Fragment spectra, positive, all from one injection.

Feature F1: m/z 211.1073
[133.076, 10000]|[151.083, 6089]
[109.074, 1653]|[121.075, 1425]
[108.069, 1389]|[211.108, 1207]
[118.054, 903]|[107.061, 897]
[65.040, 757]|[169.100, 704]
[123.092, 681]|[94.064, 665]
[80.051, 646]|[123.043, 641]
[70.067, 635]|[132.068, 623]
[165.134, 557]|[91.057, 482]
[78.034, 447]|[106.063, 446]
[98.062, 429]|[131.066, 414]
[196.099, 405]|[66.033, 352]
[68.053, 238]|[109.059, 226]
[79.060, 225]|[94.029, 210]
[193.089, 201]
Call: Ion formula probably C10H15N2O3+. This spectrum alone may not be enough to confirm it. Confidence 0.69. Elutes at 4.7 min.
Fragment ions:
- 78.034 C5H4N+
- 80.051 C5H6N+
- 94.064 C6H8N+
- 107.061 C6H7N2+
- 108.069 C6H8N2+•
- 123.092 C7H11N2+
- 133.076 C8H9N2+
- 211.108 C10H15N2O3+ precursor

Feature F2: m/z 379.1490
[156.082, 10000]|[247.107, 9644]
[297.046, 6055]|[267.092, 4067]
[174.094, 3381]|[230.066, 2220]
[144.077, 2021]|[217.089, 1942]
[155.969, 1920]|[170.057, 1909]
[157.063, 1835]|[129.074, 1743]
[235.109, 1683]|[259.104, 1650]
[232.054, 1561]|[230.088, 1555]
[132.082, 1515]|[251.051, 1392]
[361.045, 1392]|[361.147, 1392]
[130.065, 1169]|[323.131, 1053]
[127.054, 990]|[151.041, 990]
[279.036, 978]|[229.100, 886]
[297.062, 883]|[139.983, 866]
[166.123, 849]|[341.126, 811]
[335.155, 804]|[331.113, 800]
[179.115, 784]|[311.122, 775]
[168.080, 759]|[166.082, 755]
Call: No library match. No formula scored well. Precursor loses C5H8O4 to 247.107. By mass alone: 166.123 C10H16NO+, 156.082 C11H10N+, 132.082 C9H10N+, 130.065 C9H8N+, 127.054 C10H7+. Elutes at 4.7 min.

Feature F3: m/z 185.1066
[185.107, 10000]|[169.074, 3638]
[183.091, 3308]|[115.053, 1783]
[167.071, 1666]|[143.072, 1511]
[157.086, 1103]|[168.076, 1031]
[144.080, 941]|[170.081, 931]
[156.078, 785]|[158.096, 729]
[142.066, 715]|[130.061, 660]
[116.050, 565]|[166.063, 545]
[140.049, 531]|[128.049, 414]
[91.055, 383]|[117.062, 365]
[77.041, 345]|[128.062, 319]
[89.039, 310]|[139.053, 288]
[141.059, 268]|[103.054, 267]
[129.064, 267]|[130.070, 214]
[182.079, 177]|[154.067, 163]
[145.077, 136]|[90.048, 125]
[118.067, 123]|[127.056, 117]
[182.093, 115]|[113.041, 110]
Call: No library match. No formula scored well. Precursor loses HCN to 158.096, C2H7N to 140.049. By mass alone: 158.096 C11H12N+, 142.066 C10H8N+, 116.050 C8H6N+, 103.054 C8H7+, 91.055 C7H7+, 89.039 C7H5+. Elutes at 4.7 min.

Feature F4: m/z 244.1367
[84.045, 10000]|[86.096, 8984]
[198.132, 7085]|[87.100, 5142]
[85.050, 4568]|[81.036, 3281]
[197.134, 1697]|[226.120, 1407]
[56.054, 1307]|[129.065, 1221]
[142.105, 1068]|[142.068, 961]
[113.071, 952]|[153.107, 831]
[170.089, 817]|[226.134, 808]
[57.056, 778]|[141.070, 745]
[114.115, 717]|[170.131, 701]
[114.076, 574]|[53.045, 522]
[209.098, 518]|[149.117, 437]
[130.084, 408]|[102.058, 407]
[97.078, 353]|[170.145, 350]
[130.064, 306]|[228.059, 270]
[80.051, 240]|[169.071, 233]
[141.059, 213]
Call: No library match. Formula candidates: C12H22NO2S+ (37% of fragment height). Precursor loses CH2O2 to 198.132. By mass alone: 86.096 C5H12N+, 84.045 C4H6NO+. Elutes at 4.7 min.

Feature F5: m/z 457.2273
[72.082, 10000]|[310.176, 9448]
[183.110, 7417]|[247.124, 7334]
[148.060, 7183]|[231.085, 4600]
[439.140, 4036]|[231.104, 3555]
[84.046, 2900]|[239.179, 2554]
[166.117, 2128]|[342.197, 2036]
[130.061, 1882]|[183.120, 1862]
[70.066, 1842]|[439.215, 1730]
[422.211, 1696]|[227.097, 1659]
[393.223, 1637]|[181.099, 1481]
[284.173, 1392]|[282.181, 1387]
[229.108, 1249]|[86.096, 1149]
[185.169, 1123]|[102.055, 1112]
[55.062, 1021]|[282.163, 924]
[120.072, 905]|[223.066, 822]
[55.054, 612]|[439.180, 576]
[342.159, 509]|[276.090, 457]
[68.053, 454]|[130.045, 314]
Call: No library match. No formula scored well. By mass alone: 102.055 C4H8NO2+, 86.096 C5H12N+, 72.082 C4H10N+, 70.066 C4H8N+, 55.054 C4H7+. Elutes at 4.7 min.

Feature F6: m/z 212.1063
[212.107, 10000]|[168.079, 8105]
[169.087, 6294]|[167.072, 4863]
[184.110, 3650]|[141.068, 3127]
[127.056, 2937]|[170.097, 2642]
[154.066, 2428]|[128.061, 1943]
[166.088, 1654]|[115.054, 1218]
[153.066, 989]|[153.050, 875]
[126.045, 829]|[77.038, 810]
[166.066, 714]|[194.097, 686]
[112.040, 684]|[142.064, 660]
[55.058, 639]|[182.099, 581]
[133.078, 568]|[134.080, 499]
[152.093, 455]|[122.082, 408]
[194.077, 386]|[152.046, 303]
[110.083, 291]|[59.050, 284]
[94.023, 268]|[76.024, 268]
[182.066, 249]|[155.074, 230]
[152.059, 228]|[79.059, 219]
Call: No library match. No formula scored well. Precursor loses C2H2O to 170.097. By mass alone: 170.097 C12H12N+, 166.088 C9H12NO2+, 134.080 C5H12NO3+, 122.082 C4H12NO3+, 115.054 C9H7+, 77.038 C6H5+. Elutes at 4.7 min.

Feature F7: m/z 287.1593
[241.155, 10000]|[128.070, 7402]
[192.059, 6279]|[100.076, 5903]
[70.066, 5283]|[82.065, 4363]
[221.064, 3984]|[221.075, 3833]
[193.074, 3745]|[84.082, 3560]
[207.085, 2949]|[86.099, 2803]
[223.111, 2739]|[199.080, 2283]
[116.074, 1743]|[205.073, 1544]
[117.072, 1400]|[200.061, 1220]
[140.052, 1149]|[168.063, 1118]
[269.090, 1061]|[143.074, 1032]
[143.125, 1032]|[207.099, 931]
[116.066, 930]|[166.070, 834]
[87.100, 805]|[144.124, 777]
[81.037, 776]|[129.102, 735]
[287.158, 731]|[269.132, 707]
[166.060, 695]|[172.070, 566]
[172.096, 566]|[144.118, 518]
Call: Ion formula probably C13H23N2O5+. Confidence 0.58. Elutes at 4.7 min.
Fragment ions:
- 70.066 C4H8N+
- 82.065 C5H8N+
- 84.082 C5H10N+
- 100.076 C5H10NO+
- 128.070 C6H10NO2+
- 129.102 C6H13N2O+
- 143.074 C10H9N+•
- 193.074 C10H11NO3+•
- 205.073 C11H11NO3+•
- 207.099 C7H15N2O5+
- 241.155 C12H21N2O3+
- 287.158 C13H23N2O5+ precursor

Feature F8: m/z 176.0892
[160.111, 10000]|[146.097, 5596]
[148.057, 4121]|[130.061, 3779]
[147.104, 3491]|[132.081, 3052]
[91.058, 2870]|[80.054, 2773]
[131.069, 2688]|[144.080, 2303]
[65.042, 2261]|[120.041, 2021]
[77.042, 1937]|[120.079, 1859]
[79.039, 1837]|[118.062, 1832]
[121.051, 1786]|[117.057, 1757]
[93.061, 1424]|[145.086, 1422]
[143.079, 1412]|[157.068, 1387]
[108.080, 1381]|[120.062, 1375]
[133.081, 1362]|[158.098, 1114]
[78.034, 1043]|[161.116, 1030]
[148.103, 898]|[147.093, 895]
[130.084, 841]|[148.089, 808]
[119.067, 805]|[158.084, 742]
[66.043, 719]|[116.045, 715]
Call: Ion formula probably C10H11N2O+. What was isolated is the M+1 isotope of that ion. Elutes at 4.7 min.

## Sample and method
Source given for the study: vinegar
Acquired on: Agilent 5977B,  TripleTOF5600
Material: commercial vinegar
Project: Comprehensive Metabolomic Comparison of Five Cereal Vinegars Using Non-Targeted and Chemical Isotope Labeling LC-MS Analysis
Tags: GC-MS, LC-MS
